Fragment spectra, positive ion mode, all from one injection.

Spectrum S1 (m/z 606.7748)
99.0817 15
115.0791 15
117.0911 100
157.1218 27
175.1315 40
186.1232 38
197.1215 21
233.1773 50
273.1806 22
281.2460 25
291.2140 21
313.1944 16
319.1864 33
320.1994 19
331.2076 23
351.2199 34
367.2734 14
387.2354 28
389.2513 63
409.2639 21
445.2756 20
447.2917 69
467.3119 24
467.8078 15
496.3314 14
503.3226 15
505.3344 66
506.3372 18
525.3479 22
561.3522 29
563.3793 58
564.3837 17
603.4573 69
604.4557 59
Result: Fragments with one fitting formula: 157.1218 C9H17O2+, 117.0911 C6H13O2+. Elutes at 10.9 min.

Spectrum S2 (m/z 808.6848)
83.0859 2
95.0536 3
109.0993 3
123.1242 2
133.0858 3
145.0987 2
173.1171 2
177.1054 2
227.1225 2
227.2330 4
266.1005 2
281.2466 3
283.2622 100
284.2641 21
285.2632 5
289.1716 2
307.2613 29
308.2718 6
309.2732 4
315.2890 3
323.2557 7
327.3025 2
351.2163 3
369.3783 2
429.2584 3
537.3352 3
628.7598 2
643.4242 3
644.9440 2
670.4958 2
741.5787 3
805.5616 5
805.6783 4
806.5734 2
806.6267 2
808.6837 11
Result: Tentatively CCCCCCCCCCCCCCCC(=O)OCCOCCOCCOCCOCCOCCOCCOCCOCCCCCCCCCCCCC or a related isomer (C45H90O10, [M+NH4]+). (p = 0.70). Elutes at 10.9 min.
Assigned peaks: 808.6837 C45H94NO10+ (precursor); 323.2557 C20H35O3+; 307.2613 C20H35O2+; 283.2622 C18H35O2+
Possible structures for C45H90O10 [M+NH4]+ (probability): CCCCCCCCCCCCCCCC(=O)OCCOCCOCCOCCOCCOCCOCCOCCOCCCCCCCCCCCCC: 70%; not listed: 30%

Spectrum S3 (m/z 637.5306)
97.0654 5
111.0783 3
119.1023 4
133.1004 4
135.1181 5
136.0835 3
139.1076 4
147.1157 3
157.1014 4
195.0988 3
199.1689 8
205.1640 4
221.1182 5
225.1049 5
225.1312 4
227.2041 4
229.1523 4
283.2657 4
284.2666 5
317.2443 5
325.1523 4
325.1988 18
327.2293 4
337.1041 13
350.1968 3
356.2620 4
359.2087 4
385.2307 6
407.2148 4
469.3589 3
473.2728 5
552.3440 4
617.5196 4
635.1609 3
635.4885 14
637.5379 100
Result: Fragments with one fitting formula: 157.1014 C12H13+, 147.1157 C11H15+, 133.1004 C10H13+. Elutes at 10.9 min.

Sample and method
Sample origin: Homo sapiens
MS platform: maXis
Study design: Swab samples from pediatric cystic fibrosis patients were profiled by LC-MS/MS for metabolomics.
Clinical group: pediatric cystic fibrosis
Method: maXis LC-MS/MS
Dataset: Pediatric CF samples
